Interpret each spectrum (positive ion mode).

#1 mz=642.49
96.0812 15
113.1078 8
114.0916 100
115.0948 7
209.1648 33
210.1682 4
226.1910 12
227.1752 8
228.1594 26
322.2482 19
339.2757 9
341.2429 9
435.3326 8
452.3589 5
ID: Low-mass fragments fit 114.0916 C6H12NO+, 113.1078 C6H13N2+, 96.0812 C6H10N+. Retention 2.9 min.

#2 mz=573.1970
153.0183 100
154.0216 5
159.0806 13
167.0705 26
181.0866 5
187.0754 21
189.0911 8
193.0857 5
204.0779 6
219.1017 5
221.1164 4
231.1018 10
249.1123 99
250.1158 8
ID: Unassigned. Retention 2.4 min.

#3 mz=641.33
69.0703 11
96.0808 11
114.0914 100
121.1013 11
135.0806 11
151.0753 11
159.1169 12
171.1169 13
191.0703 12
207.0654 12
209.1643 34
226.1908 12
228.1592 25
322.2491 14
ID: Low-mass fragments fit 171.1169 C13H15+, 159.1169 C12H15+, 135.0806 C9H11O+, 114.0914 C6H12NO+, 96.0808 C6H10N+, 69.0703 C5H9+. Retention 3.0 min.

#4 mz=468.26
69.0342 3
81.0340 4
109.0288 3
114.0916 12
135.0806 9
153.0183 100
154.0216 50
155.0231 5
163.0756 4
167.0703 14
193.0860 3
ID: Low-mass fragments fit 135.0806 C9H11O+, 114.0916 C6H12NO+. Retention 2.3 min.

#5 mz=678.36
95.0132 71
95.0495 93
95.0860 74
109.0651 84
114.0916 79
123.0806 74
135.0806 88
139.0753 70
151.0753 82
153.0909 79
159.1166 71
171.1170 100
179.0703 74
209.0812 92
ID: Best ion formula, uncertain: C36H53O12+. What was isolated is the M+1 isotope of that ion. Retention 2.9 min.

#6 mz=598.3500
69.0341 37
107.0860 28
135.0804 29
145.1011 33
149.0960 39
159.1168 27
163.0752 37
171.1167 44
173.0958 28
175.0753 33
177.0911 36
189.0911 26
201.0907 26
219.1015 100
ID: Low-mass fragments fit 171.1167 C13H15+, 159.1168 C12H15+, 145.1011 C11H13+, 135.0804 C9H11O+, 107.0860 C8H11+, 69.0341 C4H5O+. Retention 2.8 min.

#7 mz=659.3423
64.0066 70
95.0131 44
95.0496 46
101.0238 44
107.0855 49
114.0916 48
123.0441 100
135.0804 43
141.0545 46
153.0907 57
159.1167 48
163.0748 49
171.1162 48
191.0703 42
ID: Low-mass fragments fit 159.1167 C12H15+, 123.0441 C7H7O2+, 114.0916 C6H12NO+, 107.0855 C8H11+, 101.0238 C4H5O3+, 95.0496 C6H7O+, 95.0131 C5H3O2+. Retention 2.9 min.

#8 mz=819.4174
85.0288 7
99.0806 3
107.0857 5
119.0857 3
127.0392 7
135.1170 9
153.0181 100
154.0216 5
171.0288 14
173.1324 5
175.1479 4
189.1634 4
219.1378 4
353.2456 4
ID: Low-mass fragments fit 173.1324 C13H17+, 135.1170 C10H15+, 127.0392 C6H7O3+, 107.0857 C8H11+, 85.0288 C4H5O2+. Retention 2.7 min.

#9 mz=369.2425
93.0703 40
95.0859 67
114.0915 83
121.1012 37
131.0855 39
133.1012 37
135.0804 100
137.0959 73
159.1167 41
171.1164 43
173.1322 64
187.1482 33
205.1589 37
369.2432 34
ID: Low-mass fragments fit 159.1167 C12H15+, 131.0855 C10H11+, 114.0915 C6H12NO+, 95.0859 C7H11+, 93.0703 C7H9+. Retention 2.8 min.

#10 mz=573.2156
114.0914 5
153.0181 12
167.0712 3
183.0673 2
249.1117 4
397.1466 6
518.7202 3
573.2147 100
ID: Low-mass fragments fit 167.0712 C9H11O3+, 114.0914 C6H12NO+. Retention 2.3 min.

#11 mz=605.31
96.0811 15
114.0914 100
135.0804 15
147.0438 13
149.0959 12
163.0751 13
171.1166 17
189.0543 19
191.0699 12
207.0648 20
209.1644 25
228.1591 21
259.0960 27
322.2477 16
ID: Low-mass fragments fit 171.1166 C13H15+, 135.0804 C9H11O+, 114.0914 C6H12NO+, 96.0811 C6H10N+. Retention 2.9 min.

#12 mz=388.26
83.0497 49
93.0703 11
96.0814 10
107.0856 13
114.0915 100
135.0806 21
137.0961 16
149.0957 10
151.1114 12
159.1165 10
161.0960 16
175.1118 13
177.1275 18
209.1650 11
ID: Low-mass fragments fit 137.0961 C9H13O+, 135.0806 C9H11O+, 114.0915 C6H12NO+, 107.0856 C8H11+, 96.0814 C6H10N+, 93.0703 C7H9+, 83.0497 C5H7O+. Retention 2.8 min.

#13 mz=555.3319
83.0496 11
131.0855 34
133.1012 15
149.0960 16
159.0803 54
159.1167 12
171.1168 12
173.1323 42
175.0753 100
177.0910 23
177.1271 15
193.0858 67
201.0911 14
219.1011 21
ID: Low-mass fragments fit 173.1323 C13H17+, 171.1168 C13H15+, 159.1167 C12H15+, 131.0855 C10H11+, 83.0496 C5H7O+. Retention 2.8 min.

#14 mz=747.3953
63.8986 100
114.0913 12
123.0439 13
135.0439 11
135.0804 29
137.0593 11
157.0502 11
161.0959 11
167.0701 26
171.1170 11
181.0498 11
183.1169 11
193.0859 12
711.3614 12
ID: Low-mass fragments fit 171.1170 C13H15+, 157.0502 C7H9O4+, 135.0804 C9H11O+, 114.0913 C6H12NO+. Retention 3.0 min.

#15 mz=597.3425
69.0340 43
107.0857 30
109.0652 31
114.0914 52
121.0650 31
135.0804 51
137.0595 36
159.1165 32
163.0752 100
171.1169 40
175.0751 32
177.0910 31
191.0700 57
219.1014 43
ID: Low-mass fragments fit 171.1169 C13H15+, 135.0804 C9H11O+, 121.0650 C8H9O+, 114.0914 C6H12NO+, 109.0652 C7H9O+, 107.0857 C8H11+, 69.0340 C4H5O+. Retention 2.8 min.

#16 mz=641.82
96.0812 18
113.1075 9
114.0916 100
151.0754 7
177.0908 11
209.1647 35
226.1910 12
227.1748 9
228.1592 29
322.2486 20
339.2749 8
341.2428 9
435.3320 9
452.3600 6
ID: Low-mass fragments fit 114.0916 C6H12NO+, 113.1075 C6H13N2+, 96.0812 C6H10N+. Retention 2.9 min.

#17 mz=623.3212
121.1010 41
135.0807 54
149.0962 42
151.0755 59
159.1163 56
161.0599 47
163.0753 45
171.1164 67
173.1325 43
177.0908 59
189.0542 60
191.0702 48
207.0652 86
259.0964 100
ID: Low-mass fragments fit 173.1325 C13H17+, 149.0962 C10H13O+, 135.0807 C9H11O+. Retention 2.9 min.

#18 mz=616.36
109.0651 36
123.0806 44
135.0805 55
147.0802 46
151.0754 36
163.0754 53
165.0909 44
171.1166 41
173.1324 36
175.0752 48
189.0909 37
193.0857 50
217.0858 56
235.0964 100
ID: Low-mass fragments fit 173.1324 C13H17+, 171.1166 C13H15+, 135.0805 C9H11O+, 123.0806 C8H11O+, 109.0651 C7H9O+. Retention 2.8 min.

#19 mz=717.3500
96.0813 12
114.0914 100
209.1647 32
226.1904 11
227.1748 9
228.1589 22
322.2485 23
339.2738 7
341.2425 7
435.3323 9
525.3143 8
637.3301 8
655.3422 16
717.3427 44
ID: Low-mass fragments fit 114.0914 C6H12NO+, 96.0813 C6H10N+. Retention 3.0 min.

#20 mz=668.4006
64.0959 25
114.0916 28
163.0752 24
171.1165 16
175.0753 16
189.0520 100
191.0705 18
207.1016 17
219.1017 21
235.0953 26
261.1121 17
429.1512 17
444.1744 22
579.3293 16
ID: Low-mass fragments fit 114.0916 C6H12NO+. Retention 2.8 min.

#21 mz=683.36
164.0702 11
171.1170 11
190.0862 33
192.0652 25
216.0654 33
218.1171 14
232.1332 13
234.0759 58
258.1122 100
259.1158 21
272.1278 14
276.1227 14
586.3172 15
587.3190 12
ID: Low-mass fragments fit 171.1170 C13H15+. Retention 2.9 min.

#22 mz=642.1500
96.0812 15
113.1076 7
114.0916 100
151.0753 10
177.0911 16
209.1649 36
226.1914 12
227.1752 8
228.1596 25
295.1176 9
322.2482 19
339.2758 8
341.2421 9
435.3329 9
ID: Low-mass fragments fit 114.0916 C6H12NO+, 113.1076 C6H13N2+, 96.0812 C6H10N+. Retention 2.9 min.

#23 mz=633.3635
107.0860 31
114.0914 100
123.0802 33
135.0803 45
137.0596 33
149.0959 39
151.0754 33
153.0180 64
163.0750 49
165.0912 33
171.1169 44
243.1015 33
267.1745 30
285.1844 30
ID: Low-mass fragments fit 171.1169 C13H15+, 114.0914 C6H12NO+, 107.0860 C8H11+. Retention 2.8 min.

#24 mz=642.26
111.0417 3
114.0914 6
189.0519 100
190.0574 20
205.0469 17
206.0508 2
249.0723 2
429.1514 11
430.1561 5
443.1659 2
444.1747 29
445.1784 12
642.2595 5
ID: Likely formula C32H42O12 ([M+Na]+, ion C32H42NaO12+). What was isolated is the M+1 isotope of that ion. Retention 2.7 min.

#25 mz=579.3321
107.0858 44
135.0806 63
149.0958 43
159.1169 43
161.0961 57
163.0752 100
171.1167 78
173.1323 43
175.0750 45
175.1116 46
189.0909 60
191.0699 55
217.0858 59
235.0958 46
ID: Low-mass fragments fit 173.1323 C13H17+, 171.1167 C13H15+, 159.1169 C12H15+, 135.0806 C9H11O+, 107.0858 C8H11+. Retention 2.9 min.

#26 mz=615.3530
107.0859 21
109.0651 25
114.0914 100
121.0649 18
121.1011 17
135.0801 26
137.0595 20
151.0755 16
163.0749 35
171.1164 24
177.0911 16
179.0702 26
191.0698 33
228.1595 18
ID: Low-mass fragments fit 121.0649 C8H9O+, 114.0914 C6H12NO+, 109.0651 C7H9O+, 107.0859 C8H11+. Retention 2.8 min.

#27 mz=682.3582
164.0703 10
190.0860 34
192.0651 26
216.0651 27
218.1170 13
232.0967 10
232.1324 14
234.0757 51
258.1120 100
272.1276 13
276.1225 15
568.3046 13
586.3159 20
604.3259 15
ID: Unassigned. Retention 2.9 min.

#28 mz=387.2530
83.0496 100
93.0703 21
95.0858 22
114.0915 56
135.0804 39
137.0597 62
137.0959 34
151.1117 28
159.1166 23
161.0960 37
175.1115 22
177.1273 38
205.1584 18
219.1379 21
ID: Low-mass fragments fit 159.1166 C12H15+, 114.0915 C6H12NO+, 95.0858 C7H11+, 93.0703 C7H9+, 83.0496 C5H7O+. Retention 2.8 min.

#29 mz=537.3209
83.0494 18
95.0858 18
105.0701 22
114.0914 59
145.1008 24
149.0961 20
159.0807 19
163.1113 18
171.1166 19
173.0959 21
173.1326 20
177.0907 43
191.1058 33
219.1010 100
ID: Low-mass fragments fit 173.1326 C13H17+, 171.1166 C13H15+, 114.0914 C6H12NO+, 105.0701 C8H9+, 95.0858 C7H11+, 83.0494 C5H7O+. Retention 2.9 min.

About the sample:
Sample origin: Euphorbiaceae
Instrument: Q-Exactive Plus
Preparation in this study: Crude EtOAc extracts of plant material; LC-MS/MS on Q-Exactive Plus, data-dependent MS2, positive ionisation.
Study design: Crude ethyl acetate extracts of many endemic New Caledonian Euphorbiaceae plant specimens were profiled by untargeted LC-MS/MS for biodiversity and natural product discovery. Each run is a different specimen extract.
Extract: ethyl acetate
Setting: New Caledonia
Method: Q-Exactive Plus, ddMS2, positive mode
Material: plant crude extract
Dataset: New Caledonian Euphorbiaceae part2
MassIVE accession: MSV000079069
